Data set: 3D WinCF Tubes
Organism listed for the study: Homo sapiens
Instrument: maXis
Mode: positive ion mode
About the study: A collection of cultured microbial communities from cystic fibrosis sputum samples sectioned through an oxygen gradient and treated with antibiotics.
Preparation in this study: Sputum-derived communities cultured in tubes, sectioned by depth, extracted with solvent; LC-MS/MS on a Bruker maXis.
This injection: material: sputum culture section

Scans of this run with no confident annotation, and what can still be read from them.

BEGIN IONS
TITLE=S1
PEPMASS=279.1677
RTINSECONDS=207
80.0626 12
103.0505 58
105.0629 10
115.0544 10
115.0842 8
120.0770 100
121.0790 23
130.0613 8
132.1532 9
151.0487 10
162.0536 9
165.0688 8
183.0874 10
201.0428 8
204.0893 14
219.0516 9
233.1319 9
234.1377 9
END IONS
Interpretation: No formula scored well. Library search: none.

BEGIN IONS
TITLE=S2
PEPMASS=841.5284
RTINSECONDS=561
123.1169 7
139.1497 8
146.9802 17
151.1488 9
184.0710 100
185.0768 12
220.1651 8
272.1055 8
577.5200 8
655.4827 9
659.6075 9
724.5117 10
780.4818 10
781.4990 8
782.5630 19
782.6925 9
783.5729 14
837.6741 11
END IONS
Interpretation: Low-mass fragments fit 151.1488 C11H19+, 123.1169 C9H15+. No formula scored well. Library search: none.

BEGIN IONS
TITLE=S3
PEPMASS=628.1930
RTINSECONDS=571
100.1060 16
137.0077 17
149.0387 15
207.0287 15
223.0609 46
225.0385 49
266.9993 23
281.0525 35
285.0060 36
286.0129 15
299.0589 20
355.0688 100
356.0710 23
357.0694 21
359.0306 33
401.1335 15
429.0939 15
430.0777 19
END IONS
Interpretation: No formula scored well. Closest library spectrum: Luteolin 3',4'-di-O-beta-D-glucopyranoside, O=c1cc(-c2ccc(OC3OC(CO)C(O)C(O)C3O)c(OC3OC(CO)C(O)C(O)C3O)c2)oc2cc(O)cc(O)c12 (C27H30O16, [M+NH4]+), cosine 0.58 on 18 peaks; too weak to name it.

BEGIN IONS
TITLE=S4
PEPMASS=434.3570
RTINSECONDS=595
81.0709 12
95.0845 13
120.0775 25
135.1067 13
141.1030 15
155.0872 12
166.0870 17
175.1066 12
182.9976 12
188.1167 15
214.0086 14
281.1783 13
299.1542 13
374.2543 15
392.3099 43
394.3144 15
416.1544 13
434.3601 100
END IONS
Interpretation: Ion formula probably C25H49NNaO3+. This ion alone may not settle the call.

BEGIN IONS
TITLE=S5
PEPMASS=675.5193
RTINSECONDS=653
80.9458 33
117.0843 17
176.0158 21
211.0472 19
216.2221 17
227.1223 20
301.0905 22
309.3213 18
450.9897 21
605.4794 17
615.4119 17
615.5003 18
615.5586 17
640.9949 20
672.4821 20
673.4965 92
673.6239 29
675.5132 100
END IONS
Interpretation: Neutral losses: C2H4O2 to 615.5003. No formula scored well. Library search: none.
